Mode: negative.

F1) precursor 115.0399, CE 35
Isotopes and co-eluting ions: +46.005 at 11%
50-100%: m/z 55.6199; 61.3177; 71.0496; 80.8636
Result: Composition C5H7O3-; not identified further. A better scan would help confirm this. Some main peaks are unassigned, so the spectrum may be mixed. Elutes at 16.8 min.

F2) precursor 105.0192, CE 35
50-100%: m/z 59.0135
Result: Composition C3H5O4-; not identified further. A better scan would help confirm this. Elutes at 16.8 min.
Assigned peaks: m/z 59.0135 C2H3O2- loss of CH2O2

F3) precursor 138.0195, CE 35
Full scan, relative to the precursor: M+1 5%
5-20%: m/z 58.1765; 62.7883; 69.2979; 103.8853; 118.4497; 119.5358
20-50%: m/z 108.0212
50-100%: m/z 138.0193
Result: Composition C6H4NO3-; not identified further. A better scan would help confirm this. Elutes at 16.8 min.

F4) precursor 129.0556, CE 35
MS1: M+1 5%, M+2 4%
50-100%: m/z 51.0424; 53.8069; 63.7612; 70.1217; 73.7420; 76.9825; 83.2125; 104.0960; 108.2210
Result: Tentative composition C6H9O3-. Some main peaks are unassigned, so the spectrum may be mixed. Elutes at 16.8 min.

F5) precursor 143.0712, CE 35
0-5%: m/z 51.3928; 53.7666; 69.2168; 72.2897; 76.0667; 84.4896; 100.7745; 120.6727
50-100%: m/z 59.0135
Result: Ion C7H11O3-, likely [M-H]- of C7H12O3; structure open. A better scan would help confirm this. The spectrum may be mixed. Elutes at 16.8 min.
Assigned peaks: m/z 59.0135 C2H3O2- loss of C5H8O

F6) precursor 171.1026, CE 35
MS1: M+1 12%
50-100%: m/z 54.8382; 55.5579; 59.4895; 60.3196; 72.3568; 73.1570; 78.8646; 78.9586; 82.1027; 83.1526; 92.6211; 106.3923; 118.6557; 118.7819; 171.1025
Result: Tentative composition C9H15O3-. A better scan would help confirm this. Some main peaks are unassigned, so the spectrum may be mixed. Elutes at 16.8 min.

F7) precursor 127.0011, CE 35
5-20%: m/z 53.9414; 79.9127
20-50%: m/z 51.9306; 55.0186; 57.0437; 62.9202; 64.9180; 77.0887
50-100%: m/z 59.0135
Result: No confident formula. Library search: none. Elutes at 16.8 min.

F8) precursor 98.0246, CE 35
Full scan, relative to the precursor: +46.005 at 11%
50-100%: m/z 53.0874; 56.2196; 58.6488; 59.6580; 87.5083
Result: Tentative composition C4H4NO2-. A better scan would help confirm this. Some main peaks are unassigned, so the spectrum may be mixed. Elutes at 16.8 min.

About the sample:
Sample origin: Vibrio cholerae
Acquired on: Thermo Fusion Orbitrap
Study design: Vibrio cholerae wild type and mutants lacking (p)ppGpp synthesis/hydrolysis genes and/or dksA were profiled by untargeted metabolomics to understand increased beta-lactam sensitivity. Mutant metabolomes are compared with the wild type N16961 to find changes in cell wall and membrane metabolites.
Sample metadata: method: hilic neg; strain: N16961 background; material: bacterial cells; factor: mutanat; sample source: Bacterial origin
Title: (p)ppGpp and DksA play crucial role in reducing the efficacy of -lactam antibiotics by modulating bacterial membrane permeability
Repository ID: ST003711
